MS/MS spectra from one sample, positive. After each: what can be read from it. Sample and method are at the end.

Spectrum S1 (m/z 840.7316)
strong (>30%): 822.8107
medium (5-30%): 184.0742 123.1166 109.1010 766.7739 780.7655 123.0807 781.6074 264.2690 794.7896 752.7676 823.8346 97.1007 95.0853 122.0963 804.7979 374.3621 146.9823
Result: C50H98NO8+; most likely C50H94O8 as [M+NH4]+. No structure assigned. Observed at 25.4 min.

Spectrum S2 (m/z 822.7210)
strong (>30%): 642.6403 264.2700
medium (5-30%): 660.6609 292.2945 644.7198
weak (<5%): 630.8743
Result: Likely the lipid HexCer 44:1;O2 (C50H97NO8, [M+H-H2O]+). Observed at 25.4 min.
Assigned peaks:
  660.6609: C48H84+•
  642.6403: C40H84NO4+
  264.2700: C18H34N+

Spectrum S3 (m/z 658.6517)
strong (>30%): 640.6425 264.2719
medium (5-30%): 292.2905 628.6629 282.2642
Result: Composition C44H84NO2+; not identified further. This scan alone may not settle the call. Some main peaks are unassigned, so the spectrum may be mixed. Observed at 25.4 min.

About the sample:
Sample origin: Homo sapiens
Acquired on: LTQ Orbitrap Velos
Sample metadata: strain: HEK293T-ACE2; treatment: SARS-CoV-2 infection (USA-WA1/2020); time: 24 h; material: cells
Project: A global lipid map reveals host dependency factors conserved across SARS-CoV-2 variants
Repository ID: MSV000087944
